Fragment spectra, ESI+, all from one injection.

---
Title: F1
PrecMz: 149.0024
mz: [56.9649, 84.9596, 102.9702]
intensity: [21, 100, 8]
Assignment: Reads as inorganic or metal-containing ion. The spectrum may be mixed. Observed at 13.2 min. Energy setting: 60.

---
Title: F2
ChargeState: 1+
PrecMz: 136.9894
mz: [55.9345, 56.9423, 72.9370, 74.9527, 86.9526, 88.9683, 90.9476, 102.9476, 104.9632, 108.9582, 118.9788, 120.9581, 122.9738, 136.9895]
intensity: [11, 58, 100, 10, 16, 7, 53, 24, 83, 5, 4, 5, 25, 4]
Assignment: Reads as inorganic or metal-containing ion. Observed at 13.3 min. Energy setting: 60.

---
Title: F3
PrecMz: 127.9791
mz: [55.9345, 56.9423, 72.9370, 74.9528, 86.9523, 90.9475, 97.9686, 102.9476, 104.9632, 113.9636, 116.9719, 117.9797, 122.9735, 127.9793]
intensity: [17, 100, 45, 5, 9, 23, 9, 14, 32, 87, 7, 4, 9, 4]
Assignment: Reads as inorganic or metal-containing ion. Observed at 13.1 min. Energy setting: 60.

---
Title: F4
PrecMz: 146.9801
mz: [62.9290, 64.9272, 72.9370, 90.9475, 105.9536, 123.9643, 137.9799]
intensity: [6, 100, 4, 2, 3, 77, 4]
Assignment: Reads as inorganic or metal-containing ion. Observed at 13.4 min. Energy setting: 60.

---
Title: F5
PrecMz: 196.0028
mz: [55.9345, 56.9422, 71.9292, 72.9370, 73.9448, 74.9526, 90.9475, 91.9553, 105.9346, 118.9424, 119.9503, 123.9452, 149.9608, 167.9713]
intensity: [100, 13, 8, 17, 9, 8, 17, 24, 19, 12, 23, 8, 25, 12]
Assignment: Reads as inorganic or metal-containing ion. Observed at 13.3 min. Energy setting: 60.

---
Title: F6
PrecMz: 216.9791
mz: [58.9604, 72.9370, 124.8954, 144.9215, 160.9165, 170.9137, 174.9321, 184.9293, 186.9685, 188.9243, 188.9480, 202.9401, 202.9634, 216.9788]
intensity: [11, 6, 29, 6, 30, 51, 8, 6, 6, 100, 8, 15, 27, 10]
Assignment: Reads as inorganic or metal-containing ion. The spectrum may be mixed. Observed at 13.2 min. Energy setting: 60.

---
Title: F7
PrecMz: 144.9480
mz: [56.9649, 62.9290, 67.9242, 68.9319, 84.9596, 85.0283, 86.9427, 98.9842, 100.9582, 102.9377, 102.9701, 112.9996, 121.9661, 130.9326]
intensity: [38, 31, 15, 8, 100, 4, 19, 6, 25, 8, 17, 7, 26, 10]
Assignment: Reads as inorganic or metal-containing ion. Observed at 13.2 min. Energy setting: 60.

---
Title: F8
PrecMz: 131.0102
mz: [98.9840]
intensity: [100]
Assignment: Reads as inorganic or metal-containing ion. The spectrum may be mixed. Observed at 13.3 min. Energy setting: 60.

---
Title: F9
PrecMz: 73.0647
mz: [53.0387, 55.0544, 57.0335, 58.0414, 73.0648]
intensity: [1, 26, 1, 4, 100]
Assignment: Ion C4H9O+, likely [M+H]+ of C4H8O; structure open. Class: Organooxygen compounds. Observed at 13.2 min. Energy setting: 60.
Assigned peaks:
- 73.0648: precursor
- 57.0335: C3H5O+ (CH4 lost)
- 55.0544: C4H7+ (H2O lost)
Chance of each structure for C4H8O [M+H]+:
- Butanone, CCC(C)=O 29%
- 2-methylpropanal, CC(C)C=O 11%
- other 60%

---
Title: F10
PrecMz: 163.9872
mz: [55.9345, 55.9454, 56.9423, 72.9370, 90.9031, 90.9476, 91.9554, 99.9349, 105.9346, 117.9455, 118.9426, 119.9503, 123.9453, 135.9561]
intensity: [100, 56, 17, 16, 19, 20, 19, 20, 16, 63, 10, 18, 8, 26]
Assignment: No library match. No formula scored well. Mass differences fit C2H6O to 117.9455. The spectrum may be mixed. Observed at 13.2 min. Energy setting: 60.

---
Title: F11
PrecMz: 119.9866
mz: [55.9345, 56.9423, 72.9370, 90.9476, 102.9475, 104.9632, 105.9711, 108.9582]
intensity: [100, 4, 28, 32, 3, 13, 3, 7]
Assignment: Reads as inorganic or metal-containing ion. Observed at 13.3 min. Energy setting: 60.

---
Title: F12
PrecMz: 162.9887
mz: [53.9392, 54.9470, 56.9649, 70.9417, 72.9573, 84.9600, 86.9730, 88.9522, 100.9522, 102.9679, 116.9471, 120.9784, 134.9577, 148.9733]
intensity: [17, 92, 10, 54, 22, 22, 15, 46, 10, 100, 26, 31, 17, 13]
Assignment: Reads as inorganic or metal-containing ion. Observed at 13.2 min. Energy setting: 60.

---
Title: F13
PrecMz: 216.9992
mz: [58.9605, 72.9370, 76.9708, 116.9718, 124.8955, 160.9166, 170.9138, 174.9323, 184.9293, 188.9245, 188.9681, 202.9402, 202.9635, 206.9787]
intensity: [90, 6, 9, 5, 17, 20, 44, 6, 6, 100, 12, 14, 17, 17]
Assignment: Reads as inorganic or metal-containing ion. Observed at 13.2 min. Energy setting: 60.

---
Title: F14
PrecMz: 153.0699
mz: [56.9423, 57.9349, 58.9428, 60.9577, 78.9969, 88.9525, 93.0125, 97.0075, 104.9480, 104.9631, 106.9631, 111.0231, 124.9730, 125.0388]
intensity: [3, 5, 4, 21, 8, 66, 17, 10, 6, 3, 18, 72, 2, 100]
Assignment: Reads as metal adduct ion. The spectrum may be mixed. Observed at 13.1 min. Energy setting: 60.

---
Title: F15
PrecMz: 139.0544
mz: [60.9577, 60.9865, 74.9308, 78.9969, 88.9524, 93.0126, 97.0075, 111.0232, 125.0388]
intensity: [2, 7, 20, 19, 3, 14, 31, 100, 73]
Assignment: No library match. No formula scored well. Mass differences fit C2H4 to 111.0232, C3H6 to 97.0075, C2H6O to 93.0126. Observed at 13.2 min. Energy setting: 60.

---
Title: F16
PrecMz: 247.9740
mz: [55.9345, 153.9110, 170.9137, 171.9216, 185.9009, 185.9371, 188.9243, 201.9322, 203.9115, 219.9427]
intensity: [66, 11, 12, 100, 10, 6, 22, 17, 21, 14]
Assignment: Reads as inorganic or metal-containing ion. Observed at 13.3 min. Energy setting: 60.

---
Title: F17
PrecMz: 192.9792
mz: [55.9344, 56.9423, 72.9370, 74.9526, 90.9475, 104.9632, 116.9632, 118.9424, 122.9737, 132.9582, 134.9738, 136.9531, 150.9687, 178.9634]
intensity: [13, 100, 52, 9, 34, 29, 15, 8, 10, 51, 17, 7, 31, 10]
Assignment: Reads as inorganic or metal-containing ion. Observed at 13.1 min. Energy setting: 60.

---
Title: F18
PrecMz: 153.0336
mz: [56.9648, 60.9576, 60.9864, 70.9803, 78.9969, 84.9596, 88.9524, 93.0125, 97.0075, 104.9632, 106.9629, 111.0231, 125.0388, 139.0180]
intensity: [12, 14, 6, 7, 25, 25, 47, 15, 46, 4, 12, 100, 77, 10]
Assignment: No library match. No formula scored well. Mass differences fit CO to 125.0388, C2H2O to 111.0231. The spectrum may be mixed. Observed at 13.3 min. Energy setting: 60.

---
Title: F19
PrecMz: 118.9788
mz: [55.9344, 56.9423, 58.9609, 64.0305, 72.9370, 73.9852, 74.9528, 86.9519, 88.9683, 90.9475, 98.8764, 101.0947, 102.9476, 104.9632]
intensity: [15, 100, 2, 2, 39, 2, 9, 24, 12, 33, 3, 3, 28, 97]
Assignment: Reads as inorganic or metal-containing ion. Observed at 13.2 min. Energy setting: 60.

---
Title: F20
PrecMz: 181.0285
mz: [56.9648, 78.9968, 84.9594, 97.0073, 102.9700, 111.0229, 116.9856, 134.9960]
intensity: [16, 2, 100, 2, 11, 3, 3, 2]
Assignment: Reads as inorganic or metal-containing ion. The spectrum may be mixed. Observed at 13.2 min. Energy setting: 60.

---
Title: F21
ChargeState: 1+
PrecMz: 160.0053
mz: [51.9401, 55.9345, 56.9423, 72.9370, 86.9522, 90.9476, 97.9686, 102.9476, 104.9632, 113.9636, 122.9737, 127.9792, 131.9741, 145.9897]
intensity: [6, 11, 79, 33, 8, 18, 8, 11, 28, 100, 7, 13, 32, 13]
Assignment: Reads as inorganic or metal-containing ion. Observed at 13.2 min. Energy setting: 60.

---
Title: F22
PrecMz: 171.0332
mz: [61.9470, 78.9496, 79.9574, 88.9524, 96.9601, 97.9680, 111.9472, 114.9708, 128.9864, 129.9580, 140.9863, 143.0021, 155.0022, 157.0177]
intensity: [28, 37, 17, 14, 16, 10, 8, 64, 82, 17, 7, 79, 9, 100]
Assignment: Reads as inorganic or metal-containing ion. Observed at 13.4 min. Energy setting: 60.

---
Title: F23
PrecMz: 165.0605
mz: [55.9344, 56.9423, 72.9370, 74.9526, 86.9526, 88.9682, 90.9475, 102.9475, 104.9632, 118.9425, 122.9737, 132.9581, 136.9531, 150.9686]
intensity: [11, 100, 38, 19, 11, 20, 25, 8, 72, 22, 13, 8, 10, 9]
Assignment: Likely magnesium adduct ion: MgC4H13O5+. A better scan would help confirm this. The spectrum may be mixed. Observed at 13.2 min. Energy setting: 60.

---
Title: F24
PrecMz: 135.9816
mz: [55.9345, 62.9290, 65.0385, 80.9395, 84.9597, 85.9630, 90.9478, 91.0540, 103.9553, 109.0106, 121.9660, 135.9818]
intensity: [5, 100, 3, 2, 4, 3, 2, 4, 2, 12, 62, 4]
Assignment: Reads as inorganic or metal-containing ion. Observed at 13.4 min. Energy setting: 60.

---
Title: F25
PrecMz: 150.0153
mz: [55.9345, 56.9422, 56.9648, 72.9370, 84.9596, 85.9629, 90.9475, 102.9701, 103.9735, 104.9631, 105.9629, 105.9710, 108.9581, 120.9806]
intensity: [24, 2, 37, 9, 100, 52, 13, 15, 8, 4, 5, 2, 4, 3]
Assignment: Reads as inorganic or metal-containing ion. The spectrum may be mixed. Observed at 13.1 min. Energy setting: 60.

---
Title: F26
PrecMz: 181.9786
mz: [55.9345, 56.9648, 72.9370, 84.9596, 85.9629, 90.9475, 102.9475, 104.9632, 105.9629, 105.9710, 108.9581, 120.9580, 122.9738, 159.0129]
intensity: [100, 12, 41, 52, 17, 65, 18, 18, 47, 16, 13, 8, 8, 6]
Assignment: Reads as inorganic or metal-containing ion. The spectrum may be mixed. Observed at 13.2 min. Energy setting: 60.

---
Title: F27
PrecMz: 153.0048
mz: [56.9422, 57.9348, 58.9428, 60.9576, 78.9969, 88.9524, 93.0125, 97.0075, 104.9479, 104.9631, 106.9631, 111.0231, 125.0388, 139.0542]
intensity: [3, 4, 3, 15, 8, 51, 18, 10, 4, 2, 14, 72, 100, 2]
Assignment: Reads as inorganic or metal-containing ion. A better scan would help confirm this. The spectrum may be mixed. Observed at 13.2 min. Energy setting: 60.

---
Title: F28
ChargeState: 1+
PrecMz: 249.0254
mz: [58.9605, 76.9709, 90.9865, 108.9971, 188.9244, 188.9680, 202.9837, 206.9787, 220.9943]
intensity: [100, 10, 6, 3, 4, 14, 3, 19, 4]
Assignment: Reads as inorganic or metal-containing ion. Observed at 13.2 min. Energy setting: 60.

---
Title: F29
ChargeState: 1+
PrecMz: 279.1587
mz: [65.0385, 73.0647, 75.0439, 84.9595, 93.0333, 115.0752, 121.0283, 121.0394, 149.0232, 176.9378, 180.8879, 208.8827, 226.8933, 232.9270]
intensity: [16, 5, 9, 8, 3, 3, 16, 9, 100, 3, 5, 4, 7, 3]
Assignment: [M+H]+ of C16H22O4; a weak lead is Dibutyl phthalate, CCCCOC(=O)c1ccccc1C(=O)OCCCC or something close to it. Class: Benzene and substituted derivatives. Observed at 13.2 min. Energy setting: 60.
Assigned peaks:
- 149.0232: C8H5O3+
- 121.0283: C7H5O2+
- 75.0439: C3H7O2+
- 73.0647: C4H9O+
- 65.0385: C5H5+
Chance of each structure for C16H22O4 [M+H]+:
- Dibutyl phthalate, CCCCOC(=O)c1ccccc1C(=O)OCCCC 36%
- Octyl hydrogen phthalate, CCCCCCCCOC(=O)c1ccccc1C(=O)O 24%
- Butyl isobutyl phthalate, CCCCOC(=O)c1ccccc1C(=O)OCC(C)C 5%
- Diisobutyl phthalate, CC(C)COC(=O)c1ccccc1C(=O)OCC(C)C 4%
- 2-(2-methylheptoxycarbonyl)benzoic acid, CCCCCC(C)COC(=O)c1ccccc1C(=O)O 4%
- other 27%

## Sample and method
Mass spectrometer: Thermo Q Exactive Orbitrap
Study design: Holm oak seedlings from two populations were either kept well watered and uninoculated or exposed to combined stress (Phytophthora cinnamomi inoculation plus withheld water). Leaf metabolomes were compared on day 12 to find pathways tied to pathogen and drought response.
Sample: material: cytokinins mix; method: positive mode; run type: standard; chromatography: Reversed phase; ACQUITY UPLC BEH C18 (100 x 2.1mm,1.7um)
Title: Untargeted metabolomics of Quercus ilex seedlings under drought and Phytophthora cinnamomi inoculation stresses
